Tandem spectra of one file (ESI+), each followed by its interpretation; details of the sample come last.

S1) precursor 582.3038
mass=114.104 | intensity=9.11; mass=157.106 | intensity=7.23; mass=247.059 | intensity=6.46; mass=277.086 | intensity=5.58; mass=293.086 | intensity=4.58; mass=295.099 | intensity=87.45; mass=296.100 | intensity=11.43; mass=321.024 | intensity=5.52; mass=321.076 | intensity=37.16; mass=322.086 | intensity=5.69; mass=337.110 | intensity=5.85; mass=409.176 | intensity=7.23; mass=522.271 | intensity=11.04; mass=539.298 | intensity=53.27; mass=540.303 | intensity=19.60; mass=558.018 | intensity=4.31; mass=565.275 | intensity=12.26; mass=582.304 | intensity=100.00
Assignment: Ion C29H40N7O6+, likely [M+H]+ of C29H39N7O6; structure open. Retention 3.7 min.
Chance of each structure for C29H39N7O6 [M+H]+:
- COc1cc(C2Oc3ccc(C=CC(=O)NCCCCNC(N)=O)cc3C2C(=O)NCCCCNC(=N)N)ccc1O (in silico) (17%)
- other (83%)
Annotated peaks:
- m/z 247.059 C13H11O5+
- m/z 277.086 C18H13O3+
- m/z 295.099 C19H11N4+
- m/z 321.076 C19H13O5+
- m/z 409.176 C23H25N2O5+
- m/z 522.271 C28H36N5O5+ (CH4N2O lost)
- m/z 539.298 C28H39N6O5+ (HNCO lost)
- m/z 565.275 C29H37N6O6+ (NH3 lost)
- m/z 582.304 precursor

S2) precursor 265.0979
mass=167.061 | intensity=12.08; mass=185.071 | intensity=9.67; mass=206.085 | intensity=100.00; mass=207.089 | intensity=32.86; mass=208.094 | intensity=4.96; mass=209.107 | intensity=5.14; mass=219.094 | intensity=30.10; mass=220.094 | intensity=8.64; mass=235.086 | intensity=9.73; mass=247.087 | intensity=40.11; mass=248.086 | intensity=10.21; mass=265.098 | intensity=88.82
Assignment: Likely Perlolyrine, OCc1ccc(-c2nccc3c2[nH]c2ccccc23)o1 (C16H12N2O2, [M+H]+). Retention 4.0 min.
Chance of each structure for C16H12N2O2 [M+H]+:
- Perlolyrine, OCc1ccc(-c2nccc3c2[nH]c2ccccc23)o1 (74%)
- other (26%)
Annotated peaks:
- m/z 167.061 C11H7N2+ from *c1nccc2c1[nH]c1ccccc12
- m/z 185.071 C11H9N2O+ (C5H4O lost)
- m/z 206.085 C14H10N2+•
- m/z 209.107 C14H13N2+ (C2O2 lost)
- m/z 235.086 C15H11N2O+ (CH2O lost)
- m/z 247.087 C16H11N2O+ (H2O lost)
- m/z 265.098 precursor

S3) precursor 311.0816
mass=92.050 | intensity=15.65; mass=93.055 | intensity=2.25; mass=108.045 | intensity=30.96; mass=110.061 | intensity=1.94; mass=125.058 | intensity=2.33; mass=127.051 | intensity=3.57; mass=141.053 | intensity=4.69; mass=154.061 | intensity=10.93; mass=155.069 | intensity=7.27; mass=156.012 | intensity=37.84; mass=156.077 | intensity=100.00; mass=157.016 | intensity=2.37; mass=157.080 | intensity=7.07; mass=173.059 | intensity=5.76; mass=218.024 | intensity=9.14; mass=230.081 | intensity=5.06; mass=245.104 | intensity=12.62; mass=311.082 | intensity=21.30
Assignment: Likely Sulfadimethoxine, COc1cc(NS(=O)(=O)c2ccc(N)cc2)nc(OC)n1 (C12H14N4O4S, [M+H]+). Class: Benzene and substituted derivatives. Retention 4.4 min.
Chance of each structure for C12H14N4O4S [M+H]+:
- Sulfadimethoxine, COc1cc(NS(=O)(=O)c2ccc(N)cc2)nc(OC)n1 (79%)
- sulphamoprine, COc1cc(OC)nc(NS(=O)(=O)c2ccc(N)cc2)n1 (9%)
- Sulfadoxine, COc1ncnc(NS(=O)(=O)c2ccc(N)cc2)c1OC (5%)
- other (7%)
Annotated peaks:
- m/z 92.050 C6H6N+ from *c1ccc(N)cc1
- m/z 108.045 C6H6NO+
- m/z 154.061 C6H8N3O2+ from *Nc1cc(OC)nc(OC)n1
- m/z 156.012 C6H6NO2S+ from *S(=O)(=O)c1ccc(N)cc1
- m/z 156.077 C6H10N3O2+ from *Nc1cc(OC)nc(OC)n1
- m/z 218.024 C6H8N3O4S+ from *S(=O)(=O)Nc1cc(OC)nc(OC)n1
- m/z 245.104 C12H13N4O2+ (H2O2S lost)
- m/z 311.082 precursor

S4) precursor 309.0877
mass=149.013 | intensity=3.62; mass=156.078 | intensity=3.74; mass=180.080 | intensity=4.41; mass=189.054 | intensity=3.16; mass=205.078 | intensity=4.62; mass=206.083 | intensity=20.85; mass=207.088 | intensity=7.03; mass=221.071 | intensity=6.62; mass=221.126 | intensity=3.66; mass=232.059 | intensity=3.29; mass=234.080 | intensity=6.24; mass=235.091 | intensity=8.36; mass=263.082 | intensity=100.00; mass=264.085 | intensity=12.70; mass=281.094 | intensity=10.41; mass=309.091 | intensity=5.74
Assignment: Likely Flazin, O=C(O)c1cc2c([nH]c3ccccc32)c(-c2ccc(CO)o2)n1 (C17H12N2O4, [M+H]+). Class: Harmala alkaloids. Retention 4.6 min.
Chance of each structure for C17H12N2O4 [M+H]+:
- Flazin, O=C(O)c1cc2c([nH]c3ccccc32)c(-c2ccc(CO)o2)n1 (81%)
- other (19%)
Annotated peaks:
- m/z 180.080 C13H10N+
- m/z 206.083 C14H10N2+•
- m/z 221.071 C14H9N2O+ (C3H4O3 lost)
- m/z 263.082 C16H11N2O2+ (CH2O2 lost)

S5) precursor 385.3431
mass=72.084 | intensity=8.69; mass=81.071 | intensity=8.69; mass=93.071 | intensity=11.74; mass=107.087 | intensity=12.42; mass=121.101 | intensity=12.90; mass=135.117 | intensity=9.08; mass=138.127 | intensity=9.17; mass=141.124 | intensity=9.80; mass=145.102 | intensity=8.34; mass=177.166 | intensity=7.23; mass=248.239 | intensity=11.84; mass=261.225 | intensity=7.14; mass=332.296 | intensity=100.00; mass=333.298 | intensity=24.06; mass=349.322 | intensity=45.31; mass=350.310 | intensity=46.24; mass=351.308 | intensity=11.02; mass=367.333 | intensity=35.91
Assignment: Best ion formula, uncertain: C22H45N2O3+. Retention 5.4 min.
Annotated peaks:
- m/z 93.071 C7H9+
- m/z 121.101 C9H13+
- m/z 135.117 C10H15+
- m/z 138.127 C9H16N+
- m/z 145.102 C11H13+
- m/z 332.296 C22H38NO+ (2 H2O + NH3 lost)
- m/z 349.322 C22H41N2O+ (2 H2O lost)
- m/z 367.333 C22H43N2O2+ (H2O lost)

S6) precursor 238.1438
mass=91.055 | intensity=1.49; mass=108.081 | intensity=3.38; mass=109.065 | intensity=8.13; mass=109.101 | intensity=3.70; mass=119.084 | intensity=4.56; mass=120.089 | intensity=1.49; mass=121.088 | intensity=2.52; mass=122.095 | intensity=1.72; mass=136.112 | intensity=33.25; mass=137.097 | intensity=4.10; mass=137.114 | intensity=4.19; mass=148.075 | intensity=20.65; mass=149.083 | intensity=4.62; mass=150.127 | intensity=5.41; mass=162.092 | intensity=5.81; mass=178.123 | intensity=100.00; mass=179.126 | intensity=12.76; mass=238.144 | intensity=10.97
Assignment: Ion C13H20NO3+, likely [M+H]+ of C13H19NO3; structure open. Retention 5.4 min.
Annotated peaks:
- m/z 109.065 C7H9O+
- m/z 136.112 C9H14N+
- m/z 137.097 C9H13O+
- m/z 148.075 C9H10NO+ (C4H10O2 lost)
- m/z 150.127 C10H16N+ (C3H4O3 lost)
- m/z 162.092 C10H12NO+ (C3H8O2 lost)
- m/z 178.123 C11H16NO+ (C2H4O2 lost)
- m/z 238.144 precursor

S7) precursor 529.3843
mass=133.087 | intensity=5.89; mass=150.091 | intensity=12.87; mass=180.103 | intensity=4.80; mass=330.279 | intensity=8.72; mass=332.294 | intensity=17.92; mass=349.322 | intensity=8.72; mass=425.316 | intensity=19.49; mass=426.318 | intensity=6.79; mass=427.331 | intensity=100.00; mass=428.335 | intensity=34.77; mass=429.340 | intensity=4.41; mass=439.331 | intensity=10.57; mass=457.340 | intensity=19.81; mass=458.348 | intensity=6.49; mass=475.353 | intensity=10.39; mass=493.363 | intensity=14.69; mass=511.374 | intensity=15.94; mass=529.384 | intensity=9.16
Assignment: Best ion formula, uncertain: C28H53N2O7+. Retention 5.5 min.
Annotated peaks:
- m/z 150.091 C9H12NO+
- m/z 180.103 C10H14NO2+
- m/z 332.294 C22H38NO+
- m/z 349.322 C22H41N2O+
- m/z 425.316 C27H41N2O2+
- m/z 427.331 C27H43N2O2+
- m/z 439.331 C28H43N2O2+ (H10O5 lost)
- m/z 458.348 C25H48NO6+ (C3H5NO lost)
- m/z 475.353 C28H47N2O4+ (3 H2O lost)
- m/z 493.363 C28H49N2O5+ (2 H2O lost)
- m/z 511.374 C28H51N2O6+ (H2O lost)
- m/z 529.384 precursor

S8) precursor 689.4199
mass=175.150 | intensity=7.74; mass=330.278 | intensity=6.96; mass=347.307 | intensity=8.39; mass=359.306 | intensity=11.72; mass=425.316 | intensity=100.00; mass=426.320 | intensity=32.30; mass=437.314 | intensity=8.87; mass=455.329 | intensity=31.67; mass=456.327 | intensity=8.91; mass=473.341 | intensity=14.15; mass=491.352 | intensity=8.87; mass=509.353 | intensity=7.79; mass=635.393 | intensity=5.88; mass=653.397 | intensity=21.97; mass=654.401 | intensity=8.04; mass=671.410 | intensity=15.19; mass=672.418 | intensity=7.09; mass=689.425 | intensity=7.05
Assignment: Precursor loses H2O to 671.410, 2 H2O to 653.397. Retention 5.5 min.

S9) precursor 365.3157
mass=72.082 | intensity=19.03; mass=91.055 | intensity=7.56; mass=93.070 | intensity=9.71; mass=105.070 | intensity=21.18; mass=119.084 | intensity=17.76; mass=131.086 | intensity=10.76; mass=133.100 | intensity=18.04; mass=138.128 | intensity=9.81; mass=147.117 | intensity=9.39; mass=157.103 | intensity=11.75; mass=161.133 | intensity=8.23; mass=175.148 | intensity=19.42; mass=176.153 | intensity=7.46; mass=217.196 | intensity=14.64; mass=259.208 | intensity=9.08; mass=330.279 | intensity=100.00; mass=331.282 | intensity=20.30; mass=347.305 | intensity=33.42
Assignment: A weak lead: FA 18:3;O amide of putrescine, C22H40N2O2, [M+H]+. Retention 5.6 min.
Annotated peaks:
- m/z 91.055 C7H7+
- m/z 93.070 C7H9+
- m/z 105.070 C8H9+
- m/z 131.086 C10H11+
- m/z 133.100 C10H13+
- m/z 138.128 C9H16N+
- m/z 147.117 C11H15+
- m/z 161.133 C12H17+
- m/z 175.148 C13H19+
- m/z 217.196 C16H25+
- m/z 330.279 C22H36NO+ (H2O + NH3 lost)
- m/z 347.305 C22H39N2O+ (H2O lost)

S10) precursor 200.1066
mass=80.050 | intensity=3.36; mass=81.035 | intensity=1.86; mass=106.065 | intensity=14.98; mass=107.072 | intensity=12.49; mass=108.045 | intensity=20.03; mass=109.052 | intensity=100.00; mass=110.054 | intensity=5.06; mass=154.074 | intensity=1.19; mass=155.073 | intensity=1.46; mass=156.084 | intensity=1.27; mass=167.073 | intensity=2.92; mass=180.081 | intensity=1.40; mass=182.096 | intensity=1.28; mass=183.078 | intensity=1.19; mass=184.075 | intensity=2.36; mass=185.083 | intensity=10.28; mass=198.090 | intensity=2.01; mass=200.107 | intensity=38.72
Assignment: [M+H]+ of C13H13NO; a weak lead is 3-(4-methylanilino)phenol, Cc1ccc(Nc2cccc(O)c2)cc1 or something close to it. Class: Benzene and substituted derivatives. Retention 5.6 min.
Annotated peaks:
- m/z 106.065 C7H8N+ (C6H6O lost)
- m/z 107.072 C7H9N+•
- m/z 108.045 C6H6NO+ (C7H8 lost)
- m/z 109.052 C6H7NO+•
- m/z 185.083 C12H11NO+•
- m/z 200.107 precursor

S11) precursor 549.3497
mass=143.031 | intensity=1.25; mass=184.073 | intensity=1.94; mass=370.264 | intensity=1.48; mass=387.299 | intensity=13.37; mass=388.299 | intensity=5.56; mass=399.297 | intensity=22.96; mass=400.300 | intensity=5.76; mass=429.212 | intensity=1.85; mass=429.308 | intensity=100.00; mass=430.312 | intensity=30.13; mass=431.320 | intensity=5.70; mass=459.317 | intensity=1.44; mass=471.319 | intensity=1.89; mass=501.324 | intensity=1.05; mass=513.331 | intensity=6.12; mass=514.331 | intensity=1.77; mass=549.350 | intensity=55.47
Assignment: Ion C28H50N2NaO7+, likely [M+Na]+ of C28H50N2O7; structure open. Another ion of the same compound would help confirm this. Retention 5.6 min.
Annotated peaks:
- m/z 387.299 C22H40N2NaO2+
- m/z 399.297 C23H40N2NaO2+
- m/z 429.308 C24H42N2NaO3+
- m/z 549.350 precursor

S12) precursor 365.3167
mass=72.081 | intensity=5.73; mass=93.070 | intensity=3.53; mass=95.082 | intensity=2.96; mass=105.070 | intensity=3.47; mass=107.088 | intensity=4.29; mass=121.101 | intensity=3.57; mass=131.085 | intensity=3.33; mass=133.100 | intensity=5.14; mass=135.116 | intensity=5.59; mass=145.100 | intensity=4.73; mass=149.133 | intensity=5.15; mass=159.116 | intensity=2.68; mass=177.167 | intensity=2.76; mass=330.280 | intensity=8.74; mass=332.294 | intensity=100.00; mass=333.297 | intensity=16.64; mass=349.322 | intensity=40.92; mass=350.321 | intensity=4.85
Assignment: The ion is C22H41N2O2+. Retention 5.6 min.

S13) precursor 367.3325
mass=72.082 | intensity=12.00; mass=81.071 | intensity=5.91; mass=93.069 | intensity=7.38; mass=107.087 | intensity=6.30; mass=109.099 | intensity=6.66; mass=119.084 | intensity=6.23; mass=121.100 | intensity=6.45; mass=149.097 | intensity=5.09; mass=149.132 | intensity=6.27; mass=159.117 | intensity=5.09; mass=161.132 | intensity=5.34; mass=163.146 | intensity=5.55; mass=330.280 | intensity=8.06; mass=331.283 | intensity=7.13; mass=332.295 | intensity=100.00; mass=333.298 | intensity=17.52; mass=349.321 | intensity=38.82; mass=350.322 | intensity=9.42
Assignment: A weak lead: FA 18:2;O amide of putrescine, C22H42N2O2, [M+H]+. This scan alone may not settle the call. Retention 5.7 min.
Annotated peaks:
- m/z 72.082 C4H10N+
- m/z 149.132 C11H17+
- m/z 159.117 C12H15+
- m/z 161.132 C12H17+
- m/z 332.295 C22H38NO+ (H2O + NH3 lost)
- m/z 349.321 C22H41N2O+ (H2O lost)

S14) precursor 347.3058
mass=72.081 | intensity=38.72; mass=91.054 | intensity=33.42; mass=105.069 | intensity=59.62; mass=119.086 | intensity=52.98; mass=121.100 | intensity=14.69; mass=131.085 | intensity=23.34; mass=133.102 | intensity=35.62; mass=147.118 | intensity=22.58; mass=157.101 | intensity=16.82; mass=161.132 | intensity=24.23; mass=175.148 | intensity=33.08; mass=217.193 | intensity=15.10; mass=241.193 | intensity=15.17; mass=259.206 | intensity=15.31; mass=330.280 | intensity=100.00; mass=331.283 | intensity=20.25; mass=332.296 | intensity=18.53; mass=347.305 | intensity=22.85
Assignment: A weak lead: FA 18:4 amide of putrescine, C22H38N2O, [M+H]+. Retention 5.7 min.
Annotated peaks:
- m/z 72.081 C4H10N+
- m/z 91.054 C7H7+
- m/z 105.069 C8H9+
- m/z 119.086 C9H11+
- m/z 121.100 C9H13+
- m/z 131.085 C10H11+
- m/z 133.102 C10H13+
- m/z 147.118 C11H15+
- m/z 157.101 C12H13+
- m/z 161.132 C12H17+
- m/z 175.148 C13H19+
- m/z 259.206 C18H27O+ (C4H12N2 lost)
- m/z 330.280 C22H36NO+ (NH3 lost)
- m/z 347.305 precursor

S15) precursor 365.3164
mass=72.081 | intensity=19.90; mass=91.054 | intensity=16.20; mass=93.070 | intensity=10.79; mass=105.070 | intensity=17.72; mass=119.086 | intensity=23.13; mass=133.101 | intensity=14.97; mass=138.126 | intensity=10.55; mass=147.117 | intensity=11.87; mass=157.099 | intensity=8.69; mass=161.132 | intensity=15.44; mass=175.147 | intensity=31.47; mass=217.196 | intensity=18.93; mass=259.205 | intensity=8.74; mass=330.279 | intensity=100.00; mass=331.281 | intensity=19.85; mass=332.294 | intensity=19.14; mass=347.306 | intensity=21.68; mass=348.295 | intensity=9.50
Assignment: A weak lead: FA 18:3;O amide of putrescine, C22H40N2O2, [M+H]+. Retention 5.7 min.
Annotated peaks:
- m/z 72.081 C4H10N+
- m/z 91.054 C7H7+
- m/z 93.070 C7H9+
- m/z 105.070 C8H9+
- m/z 119.086 C9H11+
- m/z 133.101 C10H13+
- m/z 147.117 C11H15+
- m/z 161.132 C12H17+
- m/z 217.196 C16H25+
- m/z 330.279 C22H36NO+ (H2O + NH3 lost)
- m/z 347.306 C22H39N2O+ (H2O lost)

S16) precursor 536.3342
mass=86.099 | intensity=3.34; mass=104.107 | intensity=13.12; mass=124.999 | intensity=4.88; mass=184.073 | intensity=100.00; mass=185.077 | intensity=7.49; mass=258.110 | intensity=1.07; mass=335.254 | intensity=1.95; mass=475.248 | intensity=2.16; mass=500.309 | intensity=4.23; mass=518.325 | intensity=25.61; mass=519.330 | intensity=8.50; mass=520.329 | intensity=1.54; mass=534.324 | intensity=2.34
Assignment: Ion C26H51NO8P+, likely [M+H]+ of C26H50NO8P; structure open. Retention 5.8 min.
Annotated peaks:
- m/z 104.107 C5H14NO+
- m/z 184.073 C5H15NO4P+
- m/z 518.325 C26H49NO7P+ (H2O lost)

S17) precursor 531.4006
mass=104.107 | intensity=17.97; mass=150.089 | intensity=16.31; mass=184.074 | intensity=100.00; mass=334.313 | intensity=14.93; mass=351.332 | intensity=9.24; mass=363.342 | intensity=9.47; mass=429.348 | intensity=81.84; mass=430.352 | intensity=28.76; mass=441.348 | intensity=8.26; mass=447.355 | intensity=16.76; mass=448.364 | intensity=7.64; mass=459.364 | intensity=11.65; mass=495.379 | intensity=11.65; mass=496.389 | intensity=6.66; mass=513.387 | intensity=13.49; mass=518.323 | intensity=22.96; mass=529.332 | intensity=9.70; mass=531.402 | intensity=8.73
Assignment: Precursor loses 2 H2O to 495.379. By mass alone: 104.107 C5H14NO+. Possible markers: 104.107 (choline). Retention 5.8 min.

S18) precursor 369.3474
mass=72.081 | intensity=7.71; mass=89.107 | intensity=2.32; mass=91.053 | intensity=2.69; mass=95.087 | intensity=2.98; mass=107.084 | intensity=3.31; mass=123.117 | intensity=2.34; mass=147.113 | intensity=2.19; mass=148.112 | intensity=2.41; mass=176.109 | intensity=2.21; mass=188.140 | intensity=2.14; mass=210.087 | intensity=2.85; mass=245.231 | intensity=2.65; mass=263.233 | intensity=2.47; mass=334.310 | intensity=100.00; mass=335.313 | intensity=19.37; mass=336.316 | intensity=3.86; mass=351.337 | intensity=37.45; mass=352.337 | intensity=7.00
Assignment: A weak lead: FA 18:1;O amide of putrescine, C22H44N2O2, [M+H]+. Retention 5.9 min.
Annotated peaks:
- m/z 72.081 C4H10N+
- m/z 334.310 C22H40NO+ (H2O + NH3 lost)
- m/z 351.337 C22H43N2O+ (H2O lost)

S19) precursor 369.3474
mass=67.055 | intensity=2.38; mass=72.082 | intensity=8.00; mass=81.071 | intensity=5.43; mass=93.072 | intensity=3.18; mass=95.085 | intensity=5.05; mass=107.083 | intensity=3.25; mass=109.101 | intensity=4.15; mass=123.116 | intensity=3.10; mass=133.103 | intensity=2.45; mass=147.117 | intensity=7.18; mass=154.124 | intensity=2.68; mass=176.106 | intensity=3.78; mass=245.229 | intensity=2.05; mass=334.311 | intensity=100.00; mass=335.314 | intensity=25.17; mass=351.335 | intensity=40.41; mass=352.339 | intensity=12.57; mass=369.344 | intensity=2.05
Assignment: A weak lead: FA 18:1;O amide of putrescine, C22H44N2O2, [M+H]+. Retention 6.0 min.
Annotated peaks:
- m/z 72.082 C4H10N+
- m/z 81.071 C6H9+
- m/z 109.101 C8H13+
- m/z 147.117 C11H15+
- m/z 334.311 C22H40NO+ (H2O + NH3 lost)
- m/z 351.335 C22H43N2O+ (H2O lost)
- m/z 369.344 precursor

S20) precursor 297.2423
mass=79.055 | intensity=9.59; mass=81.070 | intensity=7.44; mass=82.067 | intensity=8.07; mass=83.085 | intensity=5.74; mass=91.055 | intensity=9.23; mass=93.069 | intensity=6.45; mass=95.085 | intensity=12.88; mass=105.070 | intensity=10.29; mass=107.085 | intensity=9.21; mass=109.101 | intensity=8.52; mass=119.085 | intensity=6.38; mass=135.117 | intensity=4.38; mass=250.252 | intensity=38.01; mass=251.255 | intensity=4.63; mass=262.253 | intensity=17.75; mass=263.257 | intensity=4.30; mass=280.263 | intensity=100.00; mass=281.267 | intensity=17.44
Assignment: The ion is C18H33O3+. This scan alone may not settle the call. Some main peaks are unassigned, so the spectrum may be mixed. Retention 6.3 min.

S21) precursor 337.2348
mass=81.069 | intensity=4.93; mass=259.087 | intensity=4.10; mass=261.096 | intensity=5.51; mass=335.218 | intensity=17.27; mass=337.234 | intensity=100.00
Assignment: Best ion formula, uncertain: C18H34NaO4+. Retention 6.4 min.

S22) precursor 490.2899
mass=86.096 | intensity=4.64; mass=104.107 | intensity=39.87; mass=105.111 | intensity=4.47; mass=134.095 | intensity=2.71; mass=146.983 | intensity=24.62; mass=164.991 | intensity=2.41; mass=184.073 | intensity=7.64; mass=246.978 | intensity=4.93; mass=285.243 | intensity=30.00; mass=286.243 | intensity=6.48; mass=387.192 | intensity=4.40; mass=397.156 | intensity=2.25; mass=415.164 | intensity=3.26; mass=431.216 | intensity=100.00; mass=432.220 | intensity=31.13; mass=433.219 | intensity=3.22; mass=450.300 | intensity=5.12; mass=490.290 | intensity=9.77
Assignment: A weak lead: LPC 14:0, C22H46NO7P, [M+Na]+. Retention 6.4 min.
Annotated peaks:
- m/z 86.096 C5H12N+
- m/z 104.107 C5H14NO+
- m/z 146.983 C2H5NaO4P+
- m/z 285.243 C17H33O3+
- m/z 387.192 C17H33NaO6P+
- m/z 431.216 C19H37NaO7P+ (C3H9N lost)
- m/z 450.300 C22H45NO6P+ (HNaO lost)
- m/z 490.290 precursor

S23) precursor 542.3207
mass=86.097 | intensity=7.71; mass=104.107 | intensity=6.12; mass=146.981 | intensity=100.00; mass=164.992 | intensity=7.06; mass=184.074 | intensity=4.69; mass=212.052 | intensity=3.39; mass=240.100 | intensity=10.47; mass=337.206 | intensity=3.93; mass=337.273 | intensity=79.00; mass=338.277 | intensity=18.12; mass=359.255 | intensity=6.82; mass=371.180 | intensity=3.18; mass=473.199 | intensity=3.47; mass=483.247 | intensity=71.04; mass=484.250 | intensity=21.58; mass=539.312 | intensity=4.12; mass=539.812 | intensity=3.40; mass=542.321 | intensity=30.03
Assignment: Ion C26H50NNaO7P+, likely [M+Na]+ of C26H50NO7P; structure open. Retention 6.7 min.
Annotated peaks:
- m/z 86.097 C5H12N+
- m/z 104.107 C5H14NO+
- m/z 146.981 C2H5NaO4P+
- m/z 164.992 C2H7NaO5P+
- m/z 337.273 C21H37O3+
- m/z 359.255 C21H36NaO3+
- m/z 483.247 C23H41NaO7P+ (C3H9N lost)

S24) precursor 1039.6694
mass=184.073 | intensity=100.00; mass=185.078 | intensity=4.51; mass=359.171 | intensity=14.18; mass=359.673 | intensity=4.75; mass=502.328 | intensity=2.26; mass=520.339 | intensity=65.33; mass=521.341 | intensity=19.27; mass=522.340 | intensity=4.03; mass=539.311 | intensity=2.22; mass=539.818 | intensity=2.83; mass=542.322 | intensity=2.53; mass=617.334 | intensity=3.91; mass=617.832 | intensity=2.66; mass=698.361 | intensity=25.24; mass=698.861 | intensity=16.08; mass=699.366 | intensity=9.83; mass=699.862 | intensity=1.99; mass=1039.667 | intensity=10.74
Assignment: Best ion formula, uncertain: C52H101N2O14P2+. Retention 6.7 min.
Annotated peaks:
- m/z 184.073 C5H15NO4P+
- m/z 698.361 C28H62NO14P2+
- m/z 1039.667 precursor

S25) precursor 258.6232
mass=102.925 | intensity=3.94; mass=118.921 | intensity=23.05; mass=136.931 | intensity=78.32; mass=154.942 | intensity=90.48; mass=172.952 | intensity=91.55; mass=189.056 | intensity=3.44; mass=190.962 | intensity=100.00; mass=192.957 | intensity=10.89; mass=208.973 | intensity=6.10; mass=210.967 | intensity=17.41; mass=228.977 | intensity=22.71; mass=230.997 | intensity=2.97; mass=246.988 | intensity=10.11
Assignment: Reads as inorganic or metal-containing ion. Retention 6.8 min.

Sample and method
Source given for the study: food metagenome
Mass spectrometer: maXis
Extract: ethanol-water
Material: food
Method: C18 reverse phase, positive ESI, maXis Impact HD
Dataset: GFOP - Food - Plate1-26;28
Keywords: Food, Global FoodOmics, GFOP, Beverage
